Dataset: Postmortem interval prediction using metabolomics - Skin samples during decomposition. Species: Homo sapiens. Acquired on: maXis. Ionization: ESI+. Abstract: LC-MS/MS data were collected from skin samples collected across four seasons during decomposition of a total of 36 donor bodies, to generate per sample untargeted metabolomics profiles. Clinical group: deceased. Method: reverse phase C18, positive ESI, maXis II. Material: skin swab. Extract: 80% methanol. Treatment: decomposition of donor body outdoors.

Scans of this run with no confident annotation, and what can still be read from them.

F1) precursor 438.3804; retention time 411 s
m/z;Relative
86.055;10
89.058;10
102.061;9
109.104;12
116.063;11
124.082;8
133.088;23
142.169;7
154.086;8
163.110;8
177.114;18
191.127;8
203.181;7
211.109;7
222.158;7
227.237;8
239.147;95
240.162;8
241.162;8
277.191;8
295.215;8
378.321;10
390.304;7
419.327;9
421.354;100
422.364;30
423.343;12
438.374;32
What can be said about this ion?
Tentative composition C23H52NO6+. A better scan would help confirm this.

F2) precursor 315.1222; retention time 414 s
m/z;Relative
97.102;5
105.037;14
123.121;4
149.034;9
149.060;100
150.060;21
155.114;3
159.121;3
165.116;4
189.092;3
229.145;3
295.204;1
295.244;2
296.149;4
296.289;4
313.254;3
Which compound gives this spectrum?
Tentatively Diethylene glycol dibenzoate, O=C(OCCOCCOC(=O)c1ccccc1)c1ccccc1 (C18H18O5, [M+H]+). A better scan would help confirm this.
Candidates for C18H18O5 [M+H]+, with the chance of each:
62% Diethylene glycol dibenzoate, O=C(OCCOCCOC(=O)c1ccccc1)c1ccccc1
38% something else

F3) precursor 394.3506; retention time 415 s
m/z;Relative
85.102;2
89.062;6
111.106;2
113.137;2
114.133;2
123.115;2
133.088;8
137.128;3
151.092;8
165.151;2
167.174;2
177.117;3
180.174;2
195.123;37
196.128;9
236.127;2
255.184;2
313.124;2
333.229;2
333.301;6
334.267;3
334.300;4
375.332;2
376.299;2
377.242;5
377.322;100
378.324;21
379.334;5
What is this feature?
Composition C21H48NO5+; not identified further. A better scan would help confirm this.

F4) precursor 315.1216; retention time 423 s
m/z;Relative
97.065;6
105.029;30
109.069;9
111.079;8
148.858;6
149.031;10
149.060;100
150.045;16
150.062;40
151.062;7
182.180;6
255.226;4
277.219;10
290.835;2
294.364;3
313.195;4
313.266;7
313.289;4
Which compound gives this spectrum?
Tentatively Diethylene glycol dibenzoate, O=C(OCCOCCOC(=O)c1ccccc1)c1ccccc1 (C18H18O5, [M+H]+). A better scan would help confirm this.
Candidates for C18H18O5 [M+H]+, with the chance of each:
56% Diethylene glycol dibenzoate, O=C(OCCOCCOC(=O)c1ccccc1)c1ccccc1
44% something else

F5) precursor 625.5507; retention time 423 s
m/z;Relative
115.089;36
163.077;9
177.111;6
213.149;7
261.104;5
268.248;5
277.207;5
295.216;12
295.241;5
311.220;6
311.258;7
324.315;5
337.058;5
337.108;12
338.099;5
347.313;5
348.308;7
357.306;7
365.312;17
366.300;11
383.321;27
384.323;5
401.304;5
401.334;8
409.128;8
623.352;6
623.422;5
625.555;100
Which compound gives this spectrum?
Main product ions: 366.300 C22H40NO3+, 295.216 C20H27N2+. Tentative composition C37H73N2O5+.

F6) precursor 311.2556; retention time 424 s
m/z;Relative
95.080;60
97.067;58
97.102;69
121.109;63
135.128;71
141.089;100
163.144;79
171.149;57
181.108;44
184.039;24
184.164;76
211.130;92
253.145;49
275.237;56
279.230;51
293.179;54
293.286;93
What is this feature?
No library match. No formula scored well. Mass differences fit CH4O to 279.230, 2 H2O to 275.237. Small ions: 97.102 C7H13+.

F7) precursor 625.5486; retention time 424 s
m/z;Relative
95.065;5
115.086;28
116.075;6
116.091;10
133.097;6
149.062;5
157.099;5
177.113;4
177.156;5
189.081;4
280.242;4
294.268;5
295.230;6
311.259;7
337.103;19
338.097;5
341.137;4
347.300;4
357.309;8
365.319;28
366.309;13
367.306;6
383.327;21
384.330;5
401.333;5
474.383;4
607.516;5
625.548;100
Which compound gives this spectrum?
Tentatively NAOrn 15:0/17:0, CCCCCCCCCCCCCCC(=O)OC(CCCCCCCC)CCCCCCCC(=O)NC(CCCN)C(=O)O or a related isomer (C37H72N2O5, [M+H]+). Likely class: Carboxylic acids and derivatives.
Candidates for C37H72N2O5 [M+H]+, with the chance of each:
19% Ornithine-containing lipid, CC(C)CCCCCCCCCCCC(=O)OC(CCCCCCCCCCCC(C)C)CC(=O)NC(CCCN)C(=O)O
8% NAOrn 15:0/17:0, CCCCCCCCCCCCCCC(=O)OC(CCCCCCCC)CCCCCCCC(=O)NC(CCCN)C(=O)O
73% something else

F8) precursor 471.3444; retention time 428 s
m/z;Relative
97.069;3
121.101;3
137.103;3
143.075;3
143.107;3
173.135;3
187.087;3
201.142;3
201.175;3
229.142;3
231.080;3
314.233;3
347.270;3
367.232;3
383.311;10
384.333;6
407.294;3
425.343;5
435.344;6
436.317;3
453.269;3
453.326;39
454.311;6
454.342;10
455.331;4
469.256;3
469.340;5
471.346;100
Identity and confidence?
Tentative composition C30H47O4+. A better scan would help confirm this.

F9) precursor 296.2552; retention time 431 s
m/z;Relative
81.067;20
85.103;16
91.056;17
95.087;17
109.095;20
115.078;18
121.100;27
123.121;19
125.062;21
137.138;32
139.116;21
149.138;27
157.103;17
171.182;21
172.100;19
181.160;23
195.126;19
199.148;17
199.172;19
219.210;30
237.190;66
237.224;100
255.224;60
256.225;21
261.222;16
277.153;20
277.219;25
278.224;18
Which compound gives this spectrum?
Tentative composition C18H34NO2+. A better scan would help confirm this. Much of the strong signal is not assigned to this ion.

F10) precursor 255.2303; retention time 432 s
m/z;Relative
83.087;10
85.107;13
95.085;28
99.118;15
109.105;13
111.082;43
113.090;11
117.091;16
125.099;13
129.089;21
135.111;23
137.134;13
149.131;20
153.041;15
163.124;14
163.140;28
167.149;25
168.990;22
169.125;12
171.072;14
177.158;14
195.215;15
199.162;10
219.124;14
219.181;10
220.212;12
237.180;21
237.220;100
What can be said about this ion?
Tentative composition C16H31O2+. Much of the strong signal is not assigned to this ion.

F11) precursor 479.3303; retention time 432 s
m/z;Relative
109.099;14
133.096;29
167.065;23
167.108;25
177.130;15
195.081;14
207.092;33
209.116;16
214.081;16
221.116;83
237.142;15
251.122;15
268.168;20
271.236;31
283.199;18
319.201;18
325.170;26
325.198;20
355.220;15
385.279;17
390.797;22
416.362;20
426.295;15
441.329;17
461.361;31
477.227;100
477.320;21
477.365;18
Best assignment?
Tentative composition C26H48NaO6+. A better scan would help confirm this. Much of the strong signal is not assigned to this ion.

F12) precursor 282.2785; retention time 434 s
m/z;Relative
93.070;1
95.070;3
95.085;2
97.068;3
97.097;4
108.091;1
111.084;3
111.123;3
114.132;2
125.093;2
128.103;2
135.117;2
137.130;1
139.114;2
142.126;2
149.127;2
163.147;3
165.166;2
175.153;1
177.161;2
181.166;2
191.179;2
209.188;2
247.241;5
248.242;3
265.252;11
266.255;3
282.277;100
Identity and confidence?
Composition C18H36NO+; not identified further.

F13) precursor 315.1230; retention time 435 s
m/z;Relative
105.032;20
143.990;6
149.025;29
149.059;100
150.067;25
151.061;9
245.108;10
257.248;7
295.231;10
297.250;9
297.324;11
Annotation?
Likely Diethylene glycol dibenzoate, O=C(OCCOCCOC(=O)c1ccccc1)c1ccccc1 (C18H18O5, [M+H]+). A better scan would help confirm this.
Candidates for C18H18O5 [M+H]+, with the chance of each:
87% Diethylene glycol dibenzoate, O=C(OCCOCCOC(=O)c1ccccc1)c1ccccc1
13% something else

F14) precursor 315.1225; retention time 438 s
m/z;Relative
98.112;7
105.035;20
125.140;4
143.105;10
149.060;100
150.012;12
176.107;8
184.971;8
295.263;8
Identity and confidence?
Fragments: 149.060 C9H9O2+, 105.035 C7H5O+. Likely Diethylene glycol dibenzoate, O=C(OCCOCCOC(=O)c1ccccc1)c1ccccc1 (C18H18O5, [M+H]+).
Candidates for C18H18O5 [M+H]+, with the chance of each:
82% Diethylene glycol dibenzoate, O=C(OCCOCCOC(=O)c1ccccc1)c1ccccc1
18% something else

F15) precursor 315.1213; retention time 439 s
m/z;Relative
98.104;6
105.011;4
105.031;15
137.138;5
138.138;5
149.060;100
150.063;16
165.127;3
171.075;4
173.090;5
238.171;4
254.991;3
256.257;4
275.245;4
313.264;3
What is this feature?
Tentatively Diethylene glycol dibenzoate, O=C(OCCOCCOC(=O)c1ccccc1)c1ccccc1 (C18H18O5, [M+H]+). A better scan would help confirm this.
Candidates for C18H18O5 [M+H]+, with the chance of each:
68% Diethylene glycol dibenzoate, O=C(OCCOCCOC(=O)c1ccccc1)c1ccccc1
32% something else

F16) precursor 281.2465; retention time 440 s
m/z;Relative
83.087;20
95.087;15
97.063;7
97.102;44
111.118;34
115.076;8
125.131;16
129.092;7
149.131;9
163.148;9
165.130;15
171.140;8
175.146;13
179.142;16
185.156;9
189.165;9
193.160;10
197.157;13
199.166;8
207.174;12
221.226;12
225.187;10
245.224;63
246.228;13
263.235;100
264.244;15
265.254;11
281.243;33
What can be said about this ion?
Main product ions: 263.235 C18H31O+, 245.224 C18H29+. C18H33O2+; most likely C18H32O2 as [M+H]+. No structure assigned. Likely class: Fatty Acyls.

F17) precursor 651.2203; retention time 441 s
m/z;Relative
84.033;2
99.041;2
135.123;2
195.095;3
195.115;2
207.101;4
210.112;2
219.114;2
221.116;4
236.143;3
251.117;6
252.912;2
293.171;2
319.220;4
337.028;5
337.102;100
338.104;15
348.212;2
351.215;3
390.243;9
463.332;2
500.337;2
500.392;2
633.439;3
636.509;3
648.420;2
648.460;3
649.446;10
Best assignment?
Tentative composition C36H36NaO10+.

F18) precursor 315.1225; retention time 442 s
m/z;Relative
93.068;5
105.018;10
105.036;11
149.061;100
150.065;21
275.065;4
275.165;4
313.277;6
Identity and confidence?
Tentatively Diethylene glycol dibenzoate, O=C(OCCOCCOC(=O)c1ccccc1)c1ccccc1 (C18H18O5, [M+H]+). A better scan would help confirm this.
Candidates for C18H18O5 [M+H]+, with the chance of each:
70% Diethylene glycol dibenzoate, O=C(OCCOCCOC(=O)c1ccccc1)c1ccccc1
30% something else

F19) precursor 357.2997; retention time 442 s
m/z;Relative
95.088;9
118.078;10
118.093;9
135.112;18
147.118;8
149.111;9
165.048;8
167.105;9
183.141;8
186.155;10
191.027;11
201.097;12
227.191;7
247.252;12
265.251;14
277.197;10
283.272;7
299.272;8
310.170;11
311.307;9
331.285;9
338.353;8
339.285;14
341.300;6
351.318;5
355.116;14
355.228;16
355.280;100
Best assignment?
Tentative composition C21H41O4+. Much of the strong signal is not assigned to this ion.
